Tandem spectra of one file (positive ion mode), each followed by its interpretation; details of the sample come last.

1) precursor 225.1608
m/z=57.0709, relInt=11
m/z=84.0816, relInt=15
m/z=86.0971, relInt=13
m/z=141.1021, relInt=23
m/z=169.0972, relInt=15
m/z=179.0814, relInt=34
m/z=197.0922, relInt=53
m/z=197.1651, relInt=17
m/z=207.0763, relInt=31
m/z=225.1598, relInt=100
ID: By mass alone: 86.0971 C5H12N+, 84.0816 C5H10N+, 57.0709 C4H9+. Commonly read as 86.0971 (leucine or isoleucine immonium), 84.0816 (lysine or pipecolate immonium), though other structures fit. It comes off at 165 s.

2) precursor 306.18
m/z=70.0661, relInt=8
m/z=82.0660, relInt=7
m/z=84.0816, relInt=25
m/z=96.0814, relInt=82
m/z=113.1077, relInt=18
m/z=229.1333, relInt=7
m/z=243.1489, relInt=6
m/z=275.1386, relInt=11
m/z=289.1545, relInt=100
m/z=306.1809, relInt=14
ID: By mass alone: 113.1077 C6H13N2+, 96.0814 C6H10N+, 84.0816 C5H10N+, 82.0660 C5H8N+, 70.0661 C4H8N+. Commonly read as 84.0816 (lysine or pipecolate immonium), though other structures fit. It comes off at 130 s.

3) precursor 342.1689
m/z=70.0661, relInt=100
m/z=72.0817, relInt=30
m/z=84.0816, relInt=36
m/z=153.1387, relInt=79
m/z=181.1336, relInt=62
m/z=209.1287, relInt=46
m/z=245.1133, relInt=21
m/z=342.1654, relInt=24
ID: By mass alone: 84.0816 C5H10N+, 72.0817 C4H10N+, 70.0661 C4H8N+. Commonly read as 84.0816 (lysine or pipecolate immonium), 70.0661 (proline immonium), though other structures fit. It comes off at 220 s.

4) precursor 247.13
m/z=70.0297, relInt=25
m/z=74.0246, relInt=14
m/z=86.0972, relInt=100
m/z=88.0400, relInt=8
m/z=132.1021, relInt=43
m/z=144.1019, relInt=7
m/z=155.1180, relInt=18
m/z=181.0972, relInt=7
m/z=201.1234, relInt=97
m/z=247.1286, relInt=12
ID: By mass alone: 88.0400 C3H6NO2+, 86.0972 C5H12N+, 74.0246 C2H4NO2+, 70.0297 C3H4NO+. Commonly read as 86.0972 (leucine or isoleucine immonium), though other structures fit. It comes off at 198 s.

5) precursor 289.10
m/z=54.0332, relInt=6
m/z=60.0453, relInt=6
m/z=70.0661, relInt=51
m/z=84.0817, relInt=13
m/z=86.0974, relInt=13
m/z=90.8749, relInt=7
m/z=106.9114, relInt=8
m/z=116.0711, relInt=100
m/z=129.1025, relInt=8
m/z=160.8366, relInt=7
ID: By mass alone: 116.0711 C5H10NO2+, 86.0974 C5H12N+, 84.0817 C5H10N+, 70.0661 C4H8N+, 60.0453 C2H6NO+, 54.0332 C3H4N+. Commonly read as 70.0661 (proline immonium), though other structures fit. It comes off at 247 s.

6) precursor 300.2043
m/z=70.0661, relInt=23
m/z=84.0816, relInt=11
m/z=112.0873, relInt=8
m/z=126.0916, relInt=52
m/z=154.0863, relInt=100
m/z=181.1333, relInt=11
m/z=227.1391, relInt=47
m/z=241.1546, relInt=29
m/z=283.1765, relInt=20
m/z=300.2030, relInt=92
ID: By mass alone: 84.0816 C5H10N+, 70.0661 C4H8N+. Commonly read as 70.0661 (proline immonium), though other structures fit. It comes off at 179 s.

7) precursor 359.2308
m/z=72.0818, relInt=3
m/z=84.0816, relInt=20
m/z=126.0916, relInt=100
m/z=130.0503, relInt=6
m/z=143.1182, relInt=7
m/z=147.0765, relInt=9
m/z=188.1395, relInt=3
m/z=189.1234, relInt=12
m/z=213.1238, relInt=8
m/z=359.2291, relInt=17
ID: By mass alone: 84.0816 C5H10N+. Commonly read as 84.0816 (lysine or pipecolate immonium), though other structures fit. It comes off at 222 s.

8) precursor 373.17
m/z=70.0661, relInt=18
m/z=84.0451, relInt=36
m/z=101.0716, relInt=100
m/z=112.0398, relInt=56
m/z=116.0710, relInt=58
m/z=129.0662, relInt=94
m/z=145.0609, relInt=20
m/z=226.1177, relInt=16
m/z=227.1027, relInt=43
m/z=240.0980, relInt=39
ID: By mass alone: 116.0710 C5H10NO2+, 112.0398 C5H6NO2+, 101.0716 C4H9N2O+, 84.0451 C4H6NO+, 70.0661 C4H8N+. Commonly read as 84.0451 (glutamate or glutamine fragment), 70.0661 (proline immonium), though other structures fit. It comes off at 204 s.

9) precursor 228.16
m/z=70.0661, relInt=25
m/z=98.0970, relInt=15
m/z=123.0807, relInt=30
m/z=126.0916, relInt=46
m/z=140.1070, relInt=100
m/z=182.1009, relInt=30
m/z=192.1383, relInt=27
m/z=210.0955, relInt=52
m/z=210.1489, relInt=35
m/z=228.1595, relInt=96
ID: By mass alone: 98.0970 C6H12N+, 70.0661 C4H8N+. Commonly read as 70.0661 (proline immonium), though other structures fit. It comes off at 231 s.

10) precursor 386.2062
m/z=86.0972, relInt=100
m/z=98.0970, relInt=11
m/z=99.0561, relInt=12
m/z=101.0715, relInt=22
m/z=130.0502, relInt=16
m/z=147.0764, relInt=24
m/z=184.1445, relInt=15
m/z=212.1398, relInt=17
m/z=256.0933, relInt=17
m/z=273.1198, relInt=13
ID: By mass alone: 101.0715 C4H9N2O+, 99.0561 C4H7N2O+, 98.0970 C6H12N+, 86.0972 C5H12N+. Commonly read as 86.0972 (leucine or isoleucine immonium), though other structures fit. It comes off at 128 s.

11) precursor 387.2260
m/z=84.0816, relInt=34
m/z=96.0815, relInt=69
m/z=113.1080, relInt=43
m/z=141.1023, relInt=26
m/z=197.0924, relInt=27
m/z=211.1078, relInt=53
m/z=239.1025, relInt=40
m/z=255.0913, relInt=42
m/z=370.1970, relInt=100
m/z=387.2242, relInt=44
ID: By mass alone: 113.1080 C6H13N2+, 96.0815 C6H10N+, 84.0816 C5H10N+. Commonly read as 84.0816 (lysine or pipecolate immonium), though other structures fit. It comes off at 188 s.

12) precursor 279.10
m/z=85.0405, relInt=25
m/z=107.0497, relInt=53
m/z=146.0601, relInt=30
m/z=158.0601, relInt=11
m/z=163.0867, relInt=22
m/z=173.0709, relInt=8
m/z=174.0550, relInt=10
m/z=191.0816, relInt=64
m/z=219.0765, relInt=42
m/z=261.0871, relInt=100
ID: By mass alone: 85.0405 C3H5N2O+. It comes off at 177 s.

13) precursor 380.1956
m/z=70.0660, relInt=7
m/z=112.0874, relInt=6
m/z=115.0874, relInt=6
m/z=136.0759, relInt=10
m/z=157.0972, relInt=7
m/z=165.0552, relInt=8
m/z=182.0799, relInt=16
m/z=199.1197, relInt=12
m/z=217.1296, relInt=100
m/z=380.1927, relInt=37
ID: By mass alone: 115.0874 C5H11N2O+, 70.0660 C4H8N+. It comes off at 223 s.

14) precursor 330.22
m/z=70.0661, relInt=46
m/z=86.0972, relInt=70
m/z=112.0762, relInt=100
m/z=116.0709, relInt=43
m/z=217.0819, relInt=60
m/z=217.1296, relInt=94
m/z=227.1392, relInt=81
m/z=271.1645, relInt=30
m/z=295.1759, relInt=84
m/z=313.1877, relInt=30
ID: By mass alone: 116.0709 C5H10NO2+, 86.0972 C5H12N+, 70.0661 C4H8N+. Commonly read as 86.0972 (leucine or isoleucine immonium), 70.0661 (proline immonium), though other structures fit. It comes off at 222 s.

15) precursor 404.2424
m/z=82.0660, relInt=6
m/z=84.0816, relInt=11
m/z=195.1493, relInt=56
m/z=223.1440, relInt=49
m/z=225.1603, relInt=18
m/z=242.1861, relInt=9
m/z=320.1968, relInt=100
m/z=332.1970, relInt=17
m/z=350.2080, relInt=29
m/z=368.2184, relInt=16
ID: By mass alone: 84.0816 C5H10N+, 82.0660 C5H8N+. It comes off at 197 s.

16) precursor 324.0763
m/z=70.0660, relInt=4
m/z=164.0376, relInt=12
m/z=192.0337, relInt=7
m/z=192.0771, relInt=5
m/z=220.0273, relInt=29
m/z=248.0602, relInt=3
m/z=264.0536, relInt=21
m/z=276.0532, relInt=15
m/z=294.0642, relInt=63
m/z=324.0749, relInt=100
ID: By mass alone: 70.0660 C4H8N+. It comes off at 176 s.

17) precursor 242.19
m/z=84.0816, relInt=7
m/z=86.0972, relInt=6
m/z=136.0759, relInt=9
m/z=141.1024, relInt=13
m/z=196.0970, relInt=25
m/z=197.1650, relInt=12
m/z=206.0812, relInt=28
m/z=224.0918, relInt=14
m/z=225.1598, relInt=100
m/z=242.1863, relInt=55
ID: By mass alone: 86.0972 C5H12N+, 84.0816 C5H10N+. It comes off at 183 s.

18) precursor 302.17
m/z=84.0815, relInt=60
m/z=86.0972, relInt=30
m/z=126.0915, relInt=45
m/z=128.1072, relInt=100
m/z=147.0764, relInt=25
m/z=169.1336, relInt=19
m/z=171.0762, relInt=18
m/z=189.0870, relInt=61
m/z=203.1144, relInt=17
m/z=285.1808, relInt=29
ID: By mass alone: 86.0972 C5H12N+, 84.0815 C5H10N+. Commonly read as 86.0972 (leucine or isoleucine immonium), 84.0815 (lysine or pipecolate immonium), though other structures fit. It comes off at 156 s.

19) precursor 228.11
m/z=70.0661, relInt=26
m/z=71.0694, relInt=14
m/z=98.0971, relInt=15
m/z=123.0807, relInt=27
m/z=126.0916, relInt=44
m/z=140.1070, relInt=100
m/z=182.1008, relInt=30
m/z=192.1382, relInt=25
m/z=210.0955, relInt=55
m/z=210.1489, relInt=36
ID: By mass alone: 98.0971 C6H12N+, 70.0661 C4H8N+. Commonly read as 70.0661 (proline immonium), though other structures fit. It comes off at 234 s.

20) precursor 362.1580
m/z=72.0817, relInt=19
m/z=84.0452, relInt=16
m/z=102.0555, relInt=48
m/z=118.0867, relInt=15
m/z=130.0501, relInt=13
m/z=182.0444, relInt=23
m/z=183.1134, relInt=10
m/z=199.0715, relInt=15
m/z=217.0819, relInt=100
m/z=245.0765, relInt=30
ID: By mass alone: 118.0867 C5H12NO2+, 102.0555 C4H8NO2+, 84.0452 C4H6NO+, 72.0817 C4H10N+. Commonly read as 84.0452 (glutamate or glutamine fragment), though other structures fit. It comes off at 153 s.

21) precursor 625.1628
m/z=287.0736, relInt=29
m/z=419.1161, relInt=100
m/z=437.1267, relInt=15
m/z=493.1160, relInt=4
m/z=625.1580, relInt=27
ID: No annotation. It comes off at 152 s.

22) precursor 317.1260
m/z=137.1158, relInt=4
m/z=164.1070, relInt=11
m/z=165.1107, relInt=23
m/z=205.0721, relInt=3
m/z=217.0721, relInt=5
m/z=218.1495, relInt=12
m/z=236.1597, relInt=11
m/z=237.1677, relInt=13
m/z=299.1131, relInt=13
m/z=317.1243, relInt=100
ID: Unassigned. It comes off at 251 s.

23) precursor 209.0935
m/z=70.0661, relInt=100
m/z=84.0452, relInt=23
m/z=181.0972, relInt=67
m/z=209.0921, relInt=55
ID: By mass alone: 84.0452 C4H6NO+, 70.0661 C4H8N+. Commonly read as 84.0452 (glutamate or glutamine fragment), 70.0661 (proline immonium), though other structures fit. It comes off at 234 s.

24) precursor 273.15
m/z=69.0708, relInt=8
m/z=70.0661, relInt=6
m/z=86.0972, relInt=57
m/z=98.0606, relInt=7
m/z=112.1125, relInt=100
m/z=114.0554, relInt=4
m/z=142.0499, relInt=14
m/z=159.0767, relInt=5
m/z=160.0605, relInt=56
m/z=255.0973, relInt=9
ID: By mass alone: 112.1125 C7H14N+, 86.0972 C5H12N+, 70.0661 C4H8N+, 69.0708 C5H9+. Commonly read as 86.0972 (leucine or isoleucine immonium), though other structures fit. It comes off at 134 s.

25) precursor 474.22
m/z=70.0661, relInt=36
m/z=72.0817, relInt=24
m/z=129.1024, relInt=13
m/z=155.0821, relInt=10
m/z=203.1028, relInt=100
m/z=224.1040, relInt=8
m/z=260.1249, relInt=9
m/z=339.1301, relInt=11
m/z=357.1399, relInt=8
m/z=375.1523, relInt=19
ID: By mass alone: 72.0817 C4H10N+, 70.0661 C4H8N+. Commonly read as 70.0661 (proline immonium), though other structures fit. It comes off at 131 s.

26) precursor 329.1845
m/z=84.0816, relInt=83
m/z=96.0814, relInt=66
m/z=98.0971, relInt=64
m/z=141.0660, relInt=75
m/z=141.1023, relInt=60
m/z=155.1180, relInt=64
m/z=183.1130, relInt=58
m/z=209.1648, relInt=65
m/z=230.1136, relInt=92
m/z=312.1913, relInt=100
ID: By mass alone: 98.0971 C6H12N+, 96.0814 C6H10N+, 84.0816 C5H10N+. Commonly read as 84.0816 (lysine or pipecolate immonium), though other structures fit. It comes off at 134 s.

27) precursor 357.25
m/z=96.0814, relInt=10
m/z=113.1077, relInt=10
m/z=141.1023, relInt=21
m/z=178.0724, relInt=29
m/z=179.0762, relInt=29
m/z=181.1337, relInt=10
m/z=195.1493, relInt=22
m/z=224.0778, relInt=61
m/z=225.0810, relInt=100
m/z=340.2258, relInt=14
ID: By mass alone: 113.1077 C6H13N2+, 96.0814 C6H10N+. It comes off at 224 s.

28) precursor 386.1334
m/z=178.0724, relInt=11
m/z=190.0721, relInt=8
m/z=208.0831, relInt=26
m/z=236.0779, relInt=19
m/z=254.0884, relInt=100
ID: No annotation. It comes off at 193 s.

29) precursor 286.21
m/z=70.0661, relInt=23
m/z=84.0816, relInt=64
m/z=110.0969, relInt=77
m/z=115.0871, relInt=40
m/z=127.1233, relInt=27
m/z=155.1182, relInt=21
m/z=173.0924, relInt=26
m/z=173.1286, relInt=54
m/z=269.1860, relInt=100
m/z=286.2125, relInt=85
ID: By mass alone: 127.1233 C7H15N2+, 84.0816 C5H10N+, 70.0661 C4H8N+. Commonly read as 84.0816 (lysine or pipecolate immonium), 70.0661 (proline immonium), though other structures fit. It comes off at 203 s.

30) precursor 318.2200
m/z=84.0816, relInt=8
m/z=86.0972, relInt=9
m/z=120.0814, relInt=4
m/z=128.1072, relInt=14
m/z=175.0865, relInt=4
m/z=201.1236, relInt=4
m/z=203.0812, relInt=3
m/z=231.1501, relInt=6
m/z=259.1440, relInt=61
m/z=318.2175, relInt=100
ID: By mass alone: 120.0814 C8H10N+, 86.0972 C5H12N+, 84.0816 C5H10N+. Commonly read as 86.0972 (leucine or isoleucine immonium), though other structures fit. It comes off at 224 s.

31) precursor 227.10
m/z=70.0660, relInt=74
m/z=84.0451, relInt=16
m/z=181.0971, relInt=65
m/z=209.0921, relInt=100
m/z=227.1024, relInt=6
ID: By mass alone: 84.0451 C4H6NO+, 70.0660 C4H8N+. Commonly read as 84.0451 (glutamate or glutamine fragment), 70.0660 (proline immonium), though other structures fit. It comes off at 228 s.

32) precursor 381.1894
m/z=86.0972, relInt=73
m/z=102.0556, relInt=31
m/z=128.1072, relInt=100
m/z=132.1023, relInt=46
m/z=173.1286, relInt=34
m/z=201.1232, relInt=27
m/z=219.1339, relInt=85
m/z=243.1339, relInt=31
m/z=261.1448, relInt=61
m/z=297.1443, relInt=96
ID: By mass alone: 102.0556 C4H8NO2+, 86.0972 C5H12N+. Commonly read as 86.0972 (leucine or isoleucine immonium), though other structures fit. It comes off at 127 s.

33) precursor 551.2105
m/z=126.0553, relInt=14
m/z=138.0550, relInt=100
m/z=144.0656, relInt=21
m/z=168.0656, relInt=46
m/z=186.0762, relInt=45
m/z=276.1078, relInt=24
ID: Unknown. It comes off at 167 s.

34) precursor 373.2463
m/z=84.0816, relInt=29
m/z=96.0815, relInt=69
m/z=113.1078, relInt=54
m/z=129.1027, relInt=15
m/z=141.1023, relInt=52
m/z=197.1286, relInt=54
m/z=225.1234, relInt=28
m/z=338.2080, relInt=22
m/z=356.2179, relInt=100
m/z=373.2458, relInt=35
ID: By mass alone: 113.1078 C6H13N2+, 96.0815 C6H10N+, 84.0816 C5H10N+. Commonly read as 84.0816 (lysine or pipecolate immonium), though other structures fit. It comes off at 179 s.

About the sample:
Source: Streptomyces coelicolor
Mass spectrometer: Diones UltiMate 3000
Study design: UPLC-MS/MS of crude extracts from Streptomyces coelicolor strains, apparently including mutants named actAB, soxR and 511, 145.
Preparation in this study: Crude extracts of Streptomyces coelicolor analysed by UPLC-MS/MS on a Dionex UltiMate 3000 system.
Dataset: Streptomyces data August 2019
Keywords: Streptomyces
